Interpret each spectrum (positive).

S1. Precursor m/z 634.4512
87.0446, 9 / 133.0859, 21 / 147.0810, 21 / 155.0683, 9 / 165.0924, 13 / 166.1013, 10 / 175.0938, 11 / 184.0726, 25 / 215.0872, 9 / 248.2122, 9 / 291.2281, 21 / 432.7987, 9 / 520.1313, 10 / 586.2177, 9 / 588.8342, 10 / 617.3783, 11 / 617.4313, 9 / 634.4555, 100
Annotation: Unknown. Retention 9.3 min.

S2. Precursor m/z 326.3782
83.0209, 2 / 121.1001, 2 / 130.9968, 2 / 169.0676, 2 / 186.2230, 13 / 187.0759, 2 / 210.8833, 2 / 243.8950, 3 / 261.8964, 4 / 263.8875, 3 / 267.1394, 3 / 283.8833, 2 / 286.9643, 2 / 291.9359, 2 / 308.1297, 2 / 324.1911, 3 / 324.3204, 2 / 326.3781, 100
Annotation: Best ion formula, uncertain: C22H48N+. Retention 9.6 min.

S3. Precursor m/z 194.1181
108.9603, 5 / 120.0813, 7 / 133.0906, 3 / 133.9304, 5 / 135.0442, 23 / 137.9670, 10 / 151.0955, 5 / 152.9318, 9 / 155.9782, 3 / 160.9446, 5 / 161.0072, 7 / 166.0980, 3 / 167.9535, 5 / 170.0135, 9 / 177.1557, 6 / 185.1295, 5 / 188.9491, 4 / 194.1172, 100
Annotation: Best ion formula, uncertain: C11H16NO2+. Retention 9.3 min.

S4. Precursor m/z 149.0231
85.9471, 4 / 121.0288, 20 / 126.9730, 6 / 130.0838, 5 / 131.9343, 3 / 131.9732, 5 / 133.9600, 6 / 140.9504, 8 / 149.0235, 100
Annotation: Best ion formula, uncertain: C8H5O3+. Retention 9.0 min.

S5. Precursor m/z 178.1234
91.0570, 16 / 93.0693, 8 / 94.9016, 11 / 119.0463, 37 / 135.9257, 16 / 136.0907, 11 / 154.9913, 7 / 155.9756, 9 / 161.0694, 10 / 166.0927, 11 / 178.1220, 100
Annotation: Best ion formula, uncertain: C11H16NO+. A better scan would help confirm this. Retention 9.2 min.

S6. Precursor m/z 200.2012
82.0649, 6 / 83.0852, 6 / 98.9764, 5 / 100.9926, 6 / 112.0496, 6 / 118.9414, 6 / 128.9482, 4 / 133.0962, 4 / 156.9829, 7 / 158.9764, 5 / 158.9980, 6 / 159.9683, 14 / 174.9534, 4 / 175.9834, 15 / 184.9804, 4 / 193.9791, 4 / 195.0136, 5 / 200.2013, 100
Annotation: Best ion formula, uncertain: C12H26NO+. A better scan would help confirm this. Retention 9.4 min.

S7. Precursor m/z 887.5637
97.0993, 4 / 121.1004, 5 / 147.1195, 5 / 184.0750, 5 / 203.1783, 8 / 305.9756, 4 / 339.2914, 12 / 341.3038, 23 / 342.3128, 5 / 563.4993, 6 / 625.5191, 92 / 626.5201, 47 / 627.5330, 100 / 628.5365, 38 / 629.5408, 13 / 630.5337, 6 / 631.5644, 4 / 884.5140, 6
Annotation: Ion C47H84O13P+, likely [M+H]+ of C47H83O13P; structure open. Likely class: Glycerophospholipids. Estimated probability 0.74. Retention 9.4 min.
Peak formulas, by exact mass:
- 121.1004 C9H13+
- 203.1783 C15H23+
- 341.3038 C21H41O3+
- 563.4993 C36H67O4+
- 627.5330 C41H71O4+
- 631.5644 C41H75O4+

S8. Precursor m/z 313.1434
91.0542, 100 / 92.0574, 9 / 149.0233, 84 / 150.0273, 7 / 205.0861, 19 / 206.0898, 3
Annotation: Likely Benzyl butyl phthalate, CCCCOC(=O)c1ccccc1C(=O)OCc1ccccc1 or a close isomer (C19H20O4, [M+H]+). Likely class: Benzene and substituted derivatives. Estimated probability 0.89. Retention 9.0 min.
Peak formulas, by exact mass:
- 91.0542 C7H7+
- 149.0233 C8H5O3+
- 205.0861 C12H13O3+
Possible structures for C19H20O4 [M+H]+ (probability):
- Benzyl butyl phthalate, CCCCOC(=O)c1ccccc1C(=O)OCc1ccccc1, p=0.89
- none of these, p=0.11

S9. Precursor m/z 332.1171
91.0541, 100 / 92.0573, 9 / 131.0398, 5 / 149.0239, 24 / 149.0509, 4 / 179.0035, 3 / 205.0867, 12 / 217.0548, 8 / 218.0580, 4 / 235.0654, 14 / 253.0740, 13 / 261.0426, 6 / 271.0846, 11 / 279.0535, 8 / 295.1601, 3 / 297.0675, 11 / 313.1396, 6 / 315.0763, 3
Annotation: Ranked ion formulas (unconfirmed): C14H22NO6S+ (score 0.20, explains 85%). Retention 8.9 min.

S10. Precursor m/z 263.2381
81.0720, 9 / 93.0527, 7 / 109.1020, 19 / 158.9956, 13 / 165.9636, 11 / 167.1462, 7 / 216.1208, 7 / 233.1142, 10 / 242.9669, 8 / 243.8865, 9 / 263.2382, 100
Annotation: Composition C18H31O+; not identified further. A better scan would help confirm this. Retention 9.8 min.

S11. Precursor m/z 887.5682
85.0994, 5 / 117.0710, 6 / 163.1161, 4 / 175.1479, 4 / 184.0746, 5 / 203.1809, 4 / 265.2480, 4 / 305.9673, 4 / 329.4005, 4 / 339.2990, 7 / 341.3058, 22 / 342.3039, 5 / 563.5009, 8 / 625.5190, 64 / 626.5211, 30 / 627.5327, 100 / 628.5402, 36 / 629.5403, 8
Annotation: Ion C47H84O13P+, likely [M+H]+ of C47H83O13P; structure open. Likely class: Glycerophospholipids. Estimated probability 0.72. Retention 8.7 min.
Peak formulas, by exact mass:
- 175.1479 C13H19+
- 341.3058 C21H41O3+
- 563.5009 C36H67O4+
- 627.5327 C41H71O4+
- 628.5402 C41H72O4+•

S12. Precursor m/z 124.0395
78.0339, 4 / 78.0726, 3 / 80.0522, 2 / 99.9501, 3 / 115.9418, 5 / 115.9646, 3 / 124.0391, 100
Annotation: Ion C6H6NO2+, likely [M+H]+ of C6H5NO2; structure open. Retention 9.9 min.

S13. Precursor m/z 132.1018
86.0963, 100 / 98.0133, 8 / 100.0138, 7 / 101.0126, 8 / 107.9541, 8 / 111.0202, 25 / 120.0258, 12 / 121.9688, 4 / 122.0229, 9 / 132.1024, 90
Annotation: [M+H]+ of C6H13NO2; a weak lead is Leucine, CC(C)CC(N)C(=O)O or something close to it. Likely class: Carboxylic acids and derivatives. A better scan would help confirm this. Estimated probability 0.58. Retention 9.1 min.
Peak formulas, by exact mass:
- 86.0963 C5H12N+ (loss of CH2O2)
- 132.1024 C6H14NO2+ precursor
Possible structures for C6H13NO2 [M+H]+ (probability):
- Leucine, CC(C)CC(N)C(=O)O, p=0.58
- Isoleucine, CCC(C)C(N)C(=O)O, p=0.08
- none of these, p=0.34

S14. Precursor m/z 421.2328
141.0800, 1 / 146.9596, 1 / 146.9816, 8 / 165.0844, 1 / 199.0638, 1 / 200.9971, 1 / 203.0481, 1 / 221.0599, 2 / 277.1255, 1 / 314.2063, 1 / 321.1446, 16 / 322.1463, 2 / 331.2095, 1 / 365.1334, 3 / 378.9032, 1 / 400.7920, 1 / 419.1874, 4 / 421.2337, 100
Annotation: [M+Na]+ of C18H39O7P; best candidate, uncertain: Tri(butoxyethyl)phosphate, CCCCOCCOP(=O)(OCCOCCCC)OCCOCCCC. Likely class: Organic phosphoric acids and derivatives. Estimated probability 0.59. Retention 8.8 min.
Peak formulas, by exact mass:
- 146.9816 C2H5NaO4P+
- 321.1446 C12H27NaO6P+
- 421.2337 C18H39NaO7P+ precursor
Possible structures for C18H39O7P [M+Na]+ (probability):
- Tri(butoxyethyl)phosphate, CCCCOCCOP(=O)(OCCOCCCC)OCCOCCCC, p=0.70
- none of these, p=0.30

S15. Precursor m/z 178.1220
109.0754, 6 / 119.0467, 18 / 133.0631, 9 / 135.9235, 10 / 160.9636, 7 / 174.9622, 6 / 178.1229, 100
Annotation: Best ion formula, uncertain: C11H16NO+. Retention 10.0 min.

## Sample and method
Sample origin: Mus musculus
Mass spectrometer: maXis
Sample: health: autism spectrum disorder model
Data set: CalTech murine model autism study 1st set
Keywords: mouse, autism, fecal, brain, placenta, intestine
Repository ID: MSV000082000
